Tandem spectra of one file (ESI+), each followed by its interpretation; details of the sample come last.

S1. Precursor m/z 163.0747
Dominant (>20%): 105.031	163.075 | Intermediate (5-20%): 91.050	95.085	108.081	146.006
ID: The ion is C10H11O2+. A better scan would help confirm this. Retention time: 5.7 min.

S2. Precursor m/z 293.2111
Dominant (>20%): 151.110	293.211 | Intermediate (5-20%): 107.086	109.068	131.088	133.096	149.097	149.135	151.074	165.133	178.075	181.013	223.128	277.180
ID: Tentative composition C18H29O3+. Much of the strong signal is not assigned to this ion. Retention time: 5.7 min.

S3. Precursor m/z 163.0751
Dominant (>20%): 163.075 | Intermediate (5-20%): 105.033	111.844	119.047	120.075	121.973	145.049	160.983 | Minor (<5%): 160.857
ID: Tentative composition C10H11O2+. Possibly formed in the source. Retention time: 5.8 min.

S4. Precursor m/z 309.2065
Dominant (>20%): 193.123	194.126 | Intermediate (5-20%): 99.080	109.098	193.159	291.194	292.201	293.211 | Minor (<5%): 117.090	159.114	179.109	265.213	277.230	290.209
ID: Tentatively the lipid FA 18:4;O2 (C18H28O4, [M+H]+). (p = 0.53). Retention time: 5.8 min.
Peak formulas, by exact mass: 99.080 C6H11O+ | 117.090 C6H13O2+ | 193.123 C12H17O2+ | 193.159 C13H21O+ | 291.194 C18H27O3+ loss of H2O

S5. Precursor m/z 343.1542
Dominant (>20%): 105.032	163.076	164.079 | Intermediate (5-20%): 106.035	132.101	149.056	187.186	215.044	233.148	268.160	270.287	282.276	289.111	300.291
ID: The ion is C20H23O5+. Retention time: 5.9 min.

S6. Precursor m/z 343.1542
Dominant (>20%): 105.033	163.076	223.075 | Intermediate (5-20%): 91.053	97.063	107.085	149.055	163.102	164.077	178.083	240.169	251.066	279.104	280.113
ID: The ion is C20H23O5+. Retention time: 5.9 min.

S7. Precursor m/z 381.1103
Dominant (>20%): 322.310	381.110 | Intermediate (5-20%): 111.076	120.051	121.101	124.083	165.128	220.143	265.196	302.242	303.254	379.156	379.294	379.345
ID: By mass alone: 165.128 C11H17O+, 121.101 C9H13+. Retention time: 6.2 min.

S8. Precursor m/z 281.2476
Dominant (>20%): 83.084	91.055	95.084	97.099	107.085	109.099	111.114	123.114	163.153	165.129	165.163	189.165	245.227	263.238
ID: The ion is C18H33O2+. Much of the strong signal is not assigned to this ion. Retention time: 6.2 min.

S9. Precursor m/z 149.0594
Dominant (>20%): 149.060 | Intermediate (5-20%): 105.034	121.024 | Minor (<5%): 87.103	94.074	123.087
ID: Tentative composition C9H9O2+. (p = 0.64). Retention time: 7.2 min.
Structure candidates for C9H8O2 [M+H]+, most likely first: Vinyl benzoate, C=COC(=O)c1ccccc1 0.38 | other 0.62
Peak formulas, by exact mass: 105.034 C7H5O+ loss of C2H4O | 149.060 C9H9O2+ (precursor)

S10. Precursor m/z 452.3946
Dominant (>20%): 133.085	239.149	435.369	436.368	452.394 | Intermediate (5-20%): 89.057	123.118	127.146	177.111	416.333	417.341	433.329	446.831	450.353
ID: Tentative composition C24H54NO6+. A better scan would help confirm this. Retention time: 7.2 min.

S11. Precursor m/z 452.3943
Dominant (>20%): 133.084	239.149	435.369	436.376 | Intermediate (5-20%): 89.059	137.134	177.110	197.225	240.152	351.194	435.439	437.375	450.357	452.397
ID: Tentative composition C24H54NO6+. A better scan would help confirm this. Retention time: 7.2 min.

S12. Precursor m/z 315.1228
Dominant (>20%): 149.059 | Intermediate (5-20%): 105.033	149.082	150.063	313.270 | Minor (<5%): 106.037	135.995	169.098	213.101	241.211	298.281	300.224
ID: [M+H]+ of C18H18O5; a weak lead is Diethylene glycol dibenzoate, O=C(OCCOCCOC(=O)c1ccccc1)c1ccccc1 or something close to it. A better scan would help confirm this. (p = 0.69). Retention time: 7.3 min.
Structure candidates for C18H18O5 [M+H]+, most likely first: Diethylene glycol dibenzoate, O=C(OCCOCCOC(=O)c1ccccc1)c1ccccc1 0.35 | other 0.65
Peak formulas, by exact mass: 105.033 C7H5O+ | 149.059 C9H9O2+

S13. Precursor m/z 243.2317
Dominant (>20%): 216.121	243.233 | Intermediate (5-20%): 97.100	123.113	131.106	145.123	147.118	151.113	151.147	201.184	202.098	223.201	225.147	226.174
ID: Tentative composition C15H31O2+. A better scan would help confirm this. Retention time: 7.3 min.

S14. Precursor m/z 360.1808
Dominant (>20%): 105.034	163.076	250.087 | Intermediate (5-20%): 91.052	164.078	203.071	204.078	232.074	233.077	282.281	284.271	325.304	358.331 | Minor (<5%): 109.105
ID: Tentative composition C20H26NO5+. A better scan would help confirm this. (p = 0.83). Retention time: 7.4 min.
Peak formulas, by exact mass: 105.034 C7H5O+ | 163.076 C10H11O2+ | 204.078 C12H12O3+•

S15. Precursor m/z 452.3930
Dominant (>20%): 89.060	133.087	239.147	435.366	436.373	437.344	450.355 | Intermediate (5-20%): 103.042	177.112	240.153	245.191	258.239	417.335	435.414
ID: Tentative composition C24H54NO6+. A better scan would help confirm this. Retention time: 7.4 min.

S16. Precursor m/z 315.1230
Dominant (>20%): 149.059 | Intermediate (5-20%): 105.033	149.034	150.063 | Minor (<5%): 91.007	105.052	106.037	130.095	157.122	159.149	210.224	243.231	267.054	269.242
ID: Tentatively Diethylene glycol dibenzoate, O=C(OCCOCCOC(=O)c1ccccc1)c1ccccc1 (C18H18O5, [M+H]+). A better scan would help confirm this. (p = 0.56). Retention time: 7.6 min.
Structure candidates for C18H18O5 [M+H]+, most likely first: Diethylene glycol dibenzoate, O=C(OCCOCCOC(=O)c1ccccc1)c1ccccc1 0.56 | other 0.44
Peak formulas, by exact mass: 105.033 C7H5O+ | 149.059 C9H9O2+

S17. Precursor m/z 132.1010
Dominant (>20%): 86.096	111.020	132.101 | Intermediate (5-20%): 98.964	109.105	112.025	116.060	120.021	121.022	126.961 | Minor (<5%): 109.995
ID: Precursor loses CH2O2 to 86.096. By mass alone: 86.096 C5H12N+. Possible markers: 86.096 (leucine or isoleucine immonium). Retention time: 7.9 min.

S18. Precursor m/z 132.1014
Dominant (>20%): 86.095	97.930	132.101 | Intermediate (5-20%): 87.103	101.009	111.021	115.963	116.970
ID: [M+H]+ of C6H13NO2; a weak lead is Leucine, CC(C)CC(N)C(=O)O or something close to it. Class: Carboxylic acids and derivatives. A better scan would help confirm this. (p = 0.51). Retention time: 8.0 min.
Structure candidates for C6H13NO2 [M+H]+, most likely first: Leucine, CC(C)CC(N)C(=O)O 0.51 | Isoleucine, CCC(C)C(N)C(=O)O 0.08 | other 0.41
Peak formulas, by exact mass: 86.095 C5H12N+ loss of CH2O2 | 132.101 C6H14NO2+ (precursor)

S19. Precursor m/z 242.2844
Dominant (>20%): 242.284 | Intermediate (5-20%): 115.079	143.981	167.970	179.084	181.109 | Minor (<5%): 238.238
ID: The ion is C16H36N+. Retention time: 8.4 min.

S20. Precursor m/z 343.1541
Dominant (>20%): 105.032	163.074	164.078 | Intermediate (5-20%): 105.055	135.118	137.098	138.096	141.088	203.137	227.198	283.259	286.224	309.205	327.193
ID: Likely Di(propylene glycol) dibenzoate, CC(COCC(C)OC(=O)c1ccccc1)OC(=O)c1ccccc1 or a close isomer (C20H22O5, [M+H]+). Much of the strong signal is not assigned to this ion. Retention time: 8.6 min.

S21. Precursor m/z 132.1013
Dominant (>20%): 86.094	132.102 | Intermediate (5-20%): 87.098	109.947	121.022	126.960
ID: The ion is C6H14NO2+. Retention time: 8.6 min.

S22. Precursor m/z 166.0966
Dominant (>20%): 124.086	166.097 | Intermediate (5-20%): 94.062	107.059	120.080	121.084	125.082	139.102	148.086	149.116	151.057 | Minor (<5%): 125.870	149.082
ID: Likely formula C8H11N3O ([M+H]+, ion C8H12N3O+). A better scan would help confirm this. (p = 0.78). Retention time: 8.8 min.
Peak formulas, by exact mass: 124.086 C6H10N3+ loss of C2H2O | 148.086 C8H10N3+ loss of H2O | 166.097 C8H12N3O+ (precursor)

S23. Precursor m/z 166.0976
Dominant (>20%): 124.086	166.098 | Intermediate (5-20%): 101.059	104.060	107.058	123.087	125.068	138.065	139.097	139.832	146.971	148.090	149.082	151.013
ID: Tentative composition C8H12N3O+. (p = 0.65). Retention time: 9.0 min.
Structure candidates for C8H11N3O [M+H]+, most likely first: CC(=O)Nc1cc(C)cc(N)n1 (in silico) 0.07 | CC(=O)Nc1nc(N)ccc1C (in silico) 0.03 | CC(=O)Nc1ccc(C)c(N)n1 (in silico) 0.03 | other 0.87
Peak formulas, by exact mass: 124.086 C6H10N3+ loss of C2H2O | 138.065 C6H8N3O+ loss of C2H4 | 166.098 C8H12N3O+ (precursor)

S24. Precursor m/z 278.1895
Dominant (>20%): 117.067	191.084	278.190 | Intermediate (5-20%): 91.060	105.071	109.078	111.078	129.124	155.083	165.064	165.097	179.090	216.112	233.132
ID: The ion is C20H24N+. A better scan would help confirm this. Retention time: 9.0 min.

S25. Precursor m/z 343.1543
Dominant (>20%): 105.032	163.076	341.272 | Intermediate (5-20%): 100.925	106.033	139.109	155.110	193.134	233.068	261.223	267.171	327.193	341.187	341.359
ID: Likely Di(propylene glycol) dibenzoate, CC(COCC(C)OC(=O)c1ccccc1)OC(=O)c1ccccc1 or a close isomer (C20H22O5, [M+H]+). Much of the strong signal is not assigned to this ion. Retention time: 9.2 min.

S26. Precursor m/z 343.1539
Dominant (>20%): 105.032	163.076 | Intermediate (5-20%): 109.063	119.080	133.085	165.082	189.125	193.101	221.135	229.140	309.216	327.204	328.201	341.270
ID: The ion is C20H23O5+. Retention time: 9.2 min.

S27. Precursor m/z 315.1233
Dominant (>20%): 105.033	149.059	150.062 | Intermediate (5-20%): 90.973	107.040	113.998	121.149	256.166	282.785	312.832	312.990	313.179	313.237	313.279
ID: Likely Diethylene glycol dibenzoate, O=C(OCCOCCOC(=O)c1ccccc1)c1ccccc1 or a close isomer (C18H18O5, [M+H]+). (p = 0.75). Retention time: 9.4 min.
Structure candidates for C18H18O5 [M+H]+, most likely first: Diethylene glycol dibenzoate, O=C(OCCOCCOC(=O)c1ccccc1)c1ccccc1 0.43 | other 0.57
Peak formulas, by exact mass: 105.033 C7H5O+ | 149.059 C9H9O2+

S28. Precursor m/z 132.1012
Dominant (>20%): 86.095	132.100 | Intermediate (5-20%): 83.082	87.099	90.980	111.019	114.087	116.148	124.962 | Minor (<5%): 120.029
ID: The ion is C6H14NO2+. A better scan would help confirm this. Retention time: 9.5 min.

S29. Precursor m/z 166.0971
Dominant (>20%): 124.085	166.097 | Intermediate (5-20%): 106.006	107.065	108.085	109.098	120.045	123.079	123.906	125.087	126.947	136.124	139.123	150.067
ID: Tentative composition C8H12N3O+. A better scan would help confirm this. Retention time: 9.6 min.

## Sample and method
Organism or sample type: Homo sapiens
Mass spectrometer: maXis
Study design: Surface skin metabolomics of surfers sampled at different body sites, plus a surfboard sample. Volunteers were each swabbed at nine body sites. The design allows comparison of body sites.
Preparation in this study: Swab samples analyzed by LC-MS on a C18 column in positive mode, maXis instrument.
Sample: method: C18 column, positive mode, maXis; material: skin swab, ear
Title: Surferbiome London
Tags: surferbiome, american gut
